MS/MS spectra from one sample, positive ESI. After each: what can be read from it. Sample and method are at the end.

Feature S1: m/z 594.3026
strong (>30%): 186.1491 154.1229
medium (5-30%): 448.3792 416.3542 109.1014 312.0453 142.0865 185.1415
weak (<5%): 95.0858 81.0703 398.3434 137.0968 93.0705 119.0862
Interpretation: Small ions: 154.1229 C9H16NO+, 142.0865 C7H12NO2+, 109.1014 C8H13+. Retention time: 11.5 min.

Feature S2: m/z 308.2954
strong (>30%): 95.0857 [C7H11+] 81.0702 [C6H9+] 291.2690 [C20H35O+ (NH3 lost)] 109.1015 [C8H13+] 83.0858 [C6H11+] 273.2583 [C20H33+ (H2O + NH3 lost)] 308.2951 [C20H38NO+ precursor] 97.1013 [C7H13+] 123.1169 [C9H15+] 121.1013 [C9H13+]
medium (5-30%): 133.1015 [C10H13+] 135.1171 [C10H15+] 93.0700 [C7H9+] 107.0857 [C8H11+]
Interpretation: Tentatively the lipid FA 20:2 amide (C20H37NO, [M+H]+). Confidence 0.50. Retention time: 11.5 min.

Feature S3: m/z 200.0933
strong (>30%): 136.0508 159.0669 [C8H7N4+ (C2H3N lost)] 200.0933 [C10H10N5+ precursor] 160.0747 [C8H8N4+•] 118.0402 [C6H4N3+ (C4H6N2 lost)]
medium (5-30%): 109.0399 133.0637 [C7H7N3+•] 132.0561 [C7H6N3+ (C3H4N2 lost)] 173.0828 [C9H9N4+ (HCN lost)] 177.0773 95.0858 81.0702
weak (<5%): 120.0558 [C6H6N3+ (C4H4N2 lost)] 122.0715
Interpretation: Ion formula C10H10N5+; adduct and structure open. Confidence 0.93. Retention time: 11.5 min.

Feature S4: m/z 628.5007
strong (>30%): 89.0599 [C4H9O2+] 133.0861 [C6H13O3+]
medium (5-30%): 85.1015 [C6H13+] 177.1125 [C8H17O4+] 117.0909 [C6H13O2+] 285.2790 [C18H37O2+] 83.0859 [C6H11+] 97.1014 [C7H13+] 87.0445 [C4H7O2+]
weak (<5%): 85.0763 611.4744 [C32H67O10+ (NH3 lost)] 95.0858 [C7H11+] 279.2331 329.3049
Interpretation: [M+NH4]+ of C32H66O10; a weak lead is CCCCCCCCCCCCCCOCCOCCOCCOCCOCCOCCOCCOCCOCCO or something close to it. Likely class: Organooxygen compounds. Confidence 0.63. Retention time: 11.5 min.
Ranked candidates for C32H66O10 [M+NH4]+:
63% CCCCCCCCCCCCCCOCCOCCOCCOCCOCCOCCOCCOCCOCCO
37% none of these

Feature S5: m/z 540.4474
strong (>30%): 89.0599 133.0861
medium (5-30%): 85.1014 [C6H13+] 177.1125 341.3055 523.4211 [C28H59O8+ (NH3 lost)] 327.2016 [C14H31O8+] 285.2789 [C18H37O2+] 97.1013 [C7H13+]
weak (<5%): 87.0442 [C4H7O2+] 83.0858 [C6H11+] 117.0912 107.0705 283.1756
Interpretation: [M+NH4]+ of C28H58O8; a weak lead is CCCCCCCCCCCCCCOCCOCCOCCOCCOCCOCCOCCO or something close to it. Confidence 0.52. Retention time: 11.6 min.
Ranked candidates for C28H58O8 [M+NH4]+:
52% CCCCCCCCCCCCCCOCCOCCOCCOCCOCCOCCOCCO
48% none of these

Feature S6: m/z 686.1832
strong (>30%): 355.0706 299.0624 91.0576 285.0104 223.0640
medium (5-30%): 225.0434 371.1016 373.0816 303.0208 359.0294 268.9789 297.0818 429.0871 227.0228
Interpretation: Likely siloxane background ion. Confidence 0.95. Retention time: 11.6 min.

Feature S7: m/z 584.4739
strong (>30%): 237.1128 [C13H17O4+] 89.0599 [C4H9O2+] 133.0861 [C6H13O3+] 293.1759 [C17H25O4+] 209.1176 [C12H17O3+]
medium (5-30%): 411.2386 85.1015 [C6H13+] 177.1127 [C8H17O4+] 85.0763 181.0499 [C9H9O4+] 355.1741 87.0442 [C4H7O2+] 128.1181 81.0704 [C6H9+]
Interpretation: Best ion formula, uncertain: C30H66NO9+. Confidence 0.58. Retention time: 11.6 min.
Ranked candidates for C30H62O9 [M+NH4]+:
18% CCCCCCCCCCCCCCOCCOCCOCCOCCOCCOCCOCCOCCO
82% none of these

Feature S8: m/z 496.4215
strong (>30%): 89.0599 133.0862
medium (5-30%): 85.1014 [C6H13+] 479.3951 [C26H55O7+ (NH3 lost)] 177.1126 283.1761 [C12H27O7+] 97.1014 [C7H13+]
weak (<5%): 285.2787 107.0706 83.0858 87.0443 117.0913 111.1171 195.1225
Interpretation: [M+NH4]+ of C26H54O7; a weak lead is 3,6,9,12,15,18-Hexaoxadotriacontan-1-ol, CCCCCCCCCCCCCCOCCOCCOCCOCCOCCOCCO or something close to it. Confidence 0.59. Retention time: 11.6 min.
Ranked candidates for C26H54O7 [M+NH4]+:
59% 3,6,9,12,15,18-Hexaoxadotriacontan-1-ol, CCCCCCCCCCCCCCOCCOCCOCCOCCOCCOCCO
41% none of these

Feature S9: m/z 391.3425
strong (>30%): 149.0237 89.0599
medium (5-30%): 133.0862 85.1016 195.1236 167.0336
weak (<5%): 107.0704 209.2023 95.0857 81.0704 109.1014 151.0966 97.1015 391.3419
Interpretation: Ion formula C22H47O5+; adduct and structure open. Retention time: 11.6 min.

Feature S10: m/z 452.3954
strong (>30%): 89.0599 133.0861
medium (5-30%): 435.3687 [C24H51O6+ (NH3 lost)] 239.1494 [C10H23O6+] 85.1014 [C6H13+] 177.1125 151.0964 [C6H15O4+]
weak (<5%): 83.0858 [C6H11+] 285.2788 107.0706 97.1013 111.1170 195.1227 165.0549
Interpretation: [M+NH4]+ of C24H50O6; a weak lead is CCCCCCCCCCCCCCOCCOCCOCCOCCOCCO or something close to it. Likely class: Organooxygen compounds. Confidence 0.54. Retention time: 11.6 min.
Ranked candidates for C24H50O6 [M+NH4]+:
54% CCCCCCCCCCCCCCOCCOCCOCCOCCOCCO
46% none of these

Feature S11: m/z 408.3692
strong (>30%): 89.0599 133.0862 195.1230 [C8H19O5+]
medium (5-30%): 391.3424 [C22H47O5+ (NH3 lost)] 85.1014 [C6H13+] 177.1126 107.0703 [C4H11O3+] 151.0969 [C6H15O4+]
weak (<5%): 97.1015 83.0862 285.2793 111.1170
Interpretation: [M+NH4]+ of C22H46O5; a weak lead is 2-[2-[2-(2-tetradecoxyethoxy)ethoxy]ethoxy]ethanol, CCCCCCCCCCCCCCOCCOCCOCCOCCO or something close to it. Confidence 0.69. Retention time: 11.6 min.
Ranked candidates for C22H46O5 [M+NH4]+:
69% 2-[2-[2-(2-tetradecoxyethoxy)ethoxy]ethoxy]ethanol, CCCCCCCCCCCCCCOCCOCCOCCOCCO
31% none of these

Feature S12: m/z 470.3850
strong (>30%): 193.1590 [C13H21O+] 278.2119 142.1592 210.1857 [C13H24NO+] 470.3850 [C27H52NO5+ precursor] 83.0494 [C5H7O+] 109.0649 [C7H9O+] 212.2014 [C13H26NO+] 95.0857 [C7H11+] 81.0701 [C6H9+]
medium (5-30%): 226.1805 [C13H24NO2+] 109.1013 [C8H13+] 83.0858 [C6H11+] 121.1015 [C9H13+]
Interpretation: Best ion formula, uncertain: C27H52NO5+. This scan alone may not settle the call. Confidence 0.70. Retention time: 11.6 min.

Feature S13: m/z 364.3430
strong (>30%): 89.0599 151.0968 [C6H15O4+]
medium (5-30%): 133.0861 347.3163 [C20H43O4+ (NH3 lost)] 85.1014 [C6H13+] 107.0704 [C4H11O3+] 97.1013 [C7H13+]
weak (<5%): 83.0857 [C6H11+] 95.0858 [C7H11+] 81.0701 149.0237
Interpretation: [M+NH4]+ of C20H42O4; a weak lead is 2-[2-(2-tetradecoxyethoxy)ethoxy]ethanol, CCCCCCCCCCCCCCOCCOCCOCCO or something close to it. Confidence 0.61. Retention time: 11.6 min.
Ranked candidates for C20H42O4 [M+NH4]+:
61% 2-[2-(2-tetradecoxyethoxy)ethoxy]ethanol, CCCCCCCCCCCCCCOCCOCCOCCO
39% none of these

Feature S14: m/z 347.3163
strong (>30%): 89.0599
medium (5-30%): 151.0966 [C6H15O4+] 85.1013 [C6H13+] 133.0861 95.0856 [C7H11+] 81.0702 [C6H9+] 83.0858 [C6H11+] 135.1169 [C10H15+] 109.1015 [C8H13+] 121.1013 [C9H13+] 107.0854 [C8H11+] 329.2838 119.0853 [C9H11+]
weak (<5%): 329.2476
Interpretation: [M+H]+ of C20H42O4; a weak lead is 2-[2-(2-tetradecoxyethoxy)ethoxy]ethanol, CCCCCCCCCCCCCCOCCOCCOCCO or something close to it. Confidence 0.69. Retention time: 11.6 min.
Ranked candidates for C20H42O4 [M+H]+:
69% 2-[2-(2-tetradecoxyethoxy)ethoxy]ethanol, CCCCCCCCCCCCCCOCCOCCOCCO
31% none of these

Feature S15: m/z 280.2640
strong (>30%): 95.0856 [C7H11+] 81.0702 [C6H9+] 109.1014 [C8H13+] 245.2266 [C18H29+ (H2O + NH3 lost)] 83.0858 [C6H11+] 263.2374 [C18H31O+ (NH3 lost)] 97.1013 [C7H13+] 133.1014 [C10H13+] 280.2636 [C18H34NO+ precursor] 123.1171 [C9H15+]
medium (5-30%): 121.1014 [C9H13+] 220.0608 147.1171 [C11H15+] 93.0702 [C7H9+]
Interpretation: Probably FA 18:2 amide, C18H33NO, as [M+H]+. Confidence 0.78. Retention time: 11.6 min.

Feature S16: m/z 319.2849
strong (>30%): 89.0599 151.0968 [C6H15O4+]
medium (5-30%): 85.1014 [C6H13+] 133.0862 109.1013 [C8H13+] 95.0857 [C7H11+] 107.0705 [C4H11O3+]
weak (<5%): 273.2220 113.0600 119.0857 83.0858 133.1017 81.0702 121.1015
Interpretation: Likely Triethylene Glycol Monododecyl Ether, CCCCCCCCCCCCOCCOCCOCCO or a close isomer (C18H38O4, [M+H]+). Confidence 0.77. Retention time: 11.7 min.
Ranked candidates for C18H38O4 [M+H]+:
77% Triethylene Glycol Monododecyl Ether, CCCCCCCCCCCCOCCOCCOCCO
23% none of these

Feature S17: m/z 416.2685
strong (>30%): 89.0599 [C4H9O2+] 151.0968 [C6H15O4+] 319.2849 [C18H39O4+ (H3NO3S lost)] 133.0861 [C6H13O3+]
medium (5-30%): 85.1014 [C6H13+] 107.0704 [C4H11O3+]
weak (<5%): 257.2475 [C16H33O2+] 234.1861 97.1015 99.1170
Interpretation: Likely 2-[2-(2-dodecoxyethoxy)ethoxy]ethyl hydrogen sulfate, CCCCCCCCCCCCOCCOCCOCCOS(=O)(=O)O or a close isomer (C18H38O7S, [M+NH4]+). Confidence 0.70. Retention time: 11.7 min.
Ranked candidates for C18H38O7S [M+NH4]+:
70% 2-[2-(2-dodecoxyethoxy)ethoxy]ethyl hydrogen sulfate, CCCCCCCCCCCCOCCOCCOCCOS(=O)(=O)O
30% none of these

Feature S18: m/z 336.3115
strong (>30%): 89.0599 151.0968 [C6H15O4+]
medium (5-30%): 133.0861 319.2839 [C18H39O4+ (NH3 lost)] 85.1014 [C6H13+] 95.0855 [C7H11+] 81.0702 [C6H9+] 280.1906 109.1014 [C8H13+] 107.0706 [C4H11O3+] 83.0858 [C6H11+] 97.1012 [C7H13+]
weak (<5%): 301.2889 121.1013
Interpretation: [M+NH4]+ of C18H38O4; a weak lead is Triethylene Glycol Monododecyl Ether, CCCCCCCCCCCCOCCOCCOCCO or something close to it. Confidence 0.70. Retention time: 11.7 min.
Ranked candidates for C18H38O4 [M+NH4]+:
70% Triethylene Glycol Monododecyl Ether, CCCCCCCCCCCCOCCOCCOCCO
6% 2-[2-[2-(10-methylundecoxy)ethoxy]ethoxy]ethanol, CC(C)CCCCCCCCCOCCOCCOCCO
5% 2-[2-[2-(3-methylundecoxy)ethoxy]ethoxy]ethanol, CCCCCCCCC(C)CCOCCOCCOCCO
4% 2-[2-[2-(9-methylundecoxy)ethoxy]ethoxy]ethanol, CCC(C)CCCCCCCCOCCOCCOCCO
3% 2-[2-[2-(5-methylundecoxy)ethoxy]ethoxy]ethanol, CCCCCCC(C)CCCCOCCOCCOCCO
12% none of these

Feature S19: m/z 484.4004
strong (>30%): 298.2745 [C18H36NO2+] 299.2585 [C18H35O3+] 81.0701 [C6H9+] 109.1014 [C8H13+] 95.0857 [C7H11+] 263.2375 [C18H31O+] 245.2271 [C18H29+] 83.0858 [C6H11+] 97.1013 [C7H13+] 123.1170 [C9H15+] 172.1336 [C9H18NO2+] 280.2640 [C18H34NO+] 133.1012 [C10H13+]
medium (5-30%): 173.1178 [C9H17O3+]
Interpretation: Best ion formula, uncertain: C28H54NO5+. This scan alone may not settle the call. Confidence 0.86. Retention time: 11.7 min.

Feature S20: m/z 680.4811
strong (>30%): 495.2666 [C30H40O4P+] 551.3290 [C34H48O4P+] 439.2040 [C26H32O4P+] 607.3922 [C38H56O4P+ (C4H11N lost)]
medium (5-30%): 383.1408 [C22H24O4P+] 663.4547 [C42H64O4P+ (NH3 lost)] 327.0787 [C18H16O4P+] 379.2112
weak (<5%): 219.1746 163.1119 323.1495
Interpretation: [M+NH4]+ of C42H63O4P, probably Tris(2,4-di-tert-butylphenyl)phosphate, CC(C)(C)c1ccc(OP(=O)(Oc2ccc(C(C)(C)C)cc2C(C)(C)C)Oc2ccc(C(C)(C)C)cc2C(C)(C)C)c(C(C)(C)C)c1. Confidence 0.84. Retention time: 11.7 min.
Ranked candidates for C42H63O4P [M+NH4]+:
84% Tris(2,4-di-tert-butylphenyl)phosphate, CC(C)(C)c1ccc(OP(=O)(Oc2ccc(C(C)(C)C)cc2C(C)(C)C)Oc2ccc(C(C)(C)C)cc2C(C)(C)C)c(C(C)(C)C)c1
16% none of these

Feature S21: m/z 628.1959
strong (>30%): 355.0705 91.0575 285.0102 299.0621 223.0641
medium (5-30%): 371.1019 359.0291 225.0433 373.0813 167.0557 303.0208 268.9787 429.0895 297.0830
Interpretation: Likely siloxane background ion. Confidence 0.95. Retention time: 11.7 min.

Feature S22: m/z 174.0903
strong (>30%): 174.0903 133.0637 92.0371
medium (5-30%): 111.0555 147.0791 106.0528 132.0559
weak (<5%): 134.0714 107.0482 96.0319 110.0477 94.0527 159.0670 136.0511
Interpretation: Neutral losses: HCN to 147.0791. Small ions: 134.0714 C7H8N3+, 132.0559 C7H6N3+. Retention time: 11.8 min.

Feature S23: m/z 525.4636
strong (>30%): 298.2747 [C18H36NO2+] 228.1964 [C13H26NO2+] 95.0857 [C7H11+] 263.2373 [C18H31O+] 81.0702 [C6H9+] 245.2270 [C18H29+] 299.2582 [C18H35O3+] 109.1014 [C8H13+] 97.1014 [C7H13+] 83.0858 [C6H11+] 175.1486 [C13H19+] 280.2641 [C18H34NO+]
medium (5-30%): 281.2478 [C18H33O2+] 193.1588 [C13H21O+]
Interpretation: Ion formula C31H61N2O4+; adduct and structure open. This scan alone may not settle the call. Confidence 0.97. Retention time: 11.8 min.

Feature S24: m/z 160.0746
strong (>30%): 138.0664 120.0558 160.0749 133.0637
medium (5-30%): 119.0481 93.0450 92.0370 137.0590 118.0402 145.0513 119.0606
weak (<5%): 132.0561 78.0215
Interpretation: Neutral losses: HCN to 133.0637. Small ions: 145.0513 C7H5N4+, 120.0558 C6H6N3+, 119.0606 C7H7N2+, 118.0402 C6H4N3+, 93.0450 C5H5N2+. Retention time: 11.9 min.

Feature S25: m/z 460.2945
strong (>30%): 363.3113 [C20H43O5+ (H3NO3S lost)] 89.0599 [C4H9O2+] 133.0860 [C6H13O3+] 195.1232 [C8H19O5+]
medium (5-30%): 85.1014 [C6H13+] 177.1123 [C8H17O4+] 107.0704 [C4H11O3+] 151.0968 [C6H15O4+]
weak (<5%): 257.2482 [C16H33O2+] 97.1013 111.1168
Interpretation: Likely CCCCCCCCCCCCOCCOCCOCCOCCOS(=O)(=O)O or a close isomer (C20H42O8S, [M+NH4]+). Confidence 0.75. Retention time: 11.9 min.
Ranked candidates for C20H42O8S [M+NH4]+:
75% CCCCCCCCCCCCOCCOCCOCCOCCOS(=O)(=O)O
25% none of these

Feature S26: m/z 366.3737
strong (>30%): 366.3739 [C24H48NO+ precursor] 97.1014 [C7H13+] 83.0858 [C6H11+] 95.0857 [C7H11+] 349.3472 [C24H45O+ (NH3 lost)] 81.0702 [C6H9+] 109.1014 [C8H13+] 135.1170 [C10H15+] 331.3364 [C24H43+ (H2O + NH3 lost)] 111.1170 [C8H15+]
medium (5-30%): 149.1327 [C11H17+] 121.1014 [C9H13+] 85.1015 [C6H13+] 111.0807 [C7H11O+]
Interpretation: Ion C24H48NO+, likely [M+H]+ of C24H47NO; structure open. Confidence 0.93. Retention time: 11.9 min.

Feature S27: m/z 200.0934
strong (>30%): 136.0508 159.0669 [C8H7N4+ (C2H3N lost)] 160.0747 [C8H8N4+•] 200.0933 [C10H10N5+ precursor] 118.0402 [C6H4N3+ (C4H6N2 lost)]
medium (5-30%): 109.0398 133.0637 [C7H7N3+•] 132.0561 [C7H6N3+ (C3H4N2 lost)] 173.0827 [C9H9N4+ (HCN lost)] 177.0774
weak (<5%): 120.0558 [C6H6N3+ (C4H4N2 lost)] 88.0758 122.0714 81.0451
Interpretation: Ion formula C10H10N5+; adduct and structure open. Confidence 0.93. Retention time: 12.0 min.

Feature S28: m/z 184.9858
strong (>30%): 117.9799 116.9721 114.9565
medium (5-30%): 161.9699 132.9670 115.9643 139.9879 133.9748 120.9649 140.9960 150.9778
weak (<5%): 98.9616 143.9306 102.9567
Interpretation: Likely inorganic or metal-containing ion. Confidence 0.80. Retention time: 12.0 min.

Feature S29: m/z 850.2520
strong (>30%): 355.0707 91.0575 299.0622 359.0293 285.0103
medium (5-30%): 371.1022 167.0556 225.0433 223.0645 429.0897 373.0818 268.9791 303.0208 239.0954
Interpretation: Likely siloxane background ion. Confidence 0.95. Retention time: 12.1 min.

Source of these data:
Source given for the study: environmental samples
Acquired on: Q Exactive
Extract: solid phase extraction (PPL), methanol
Method: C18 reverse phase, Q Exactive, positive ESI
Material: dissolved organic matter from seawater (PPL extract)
Data set: Lab ETNP 2017 and 2018
MassIVE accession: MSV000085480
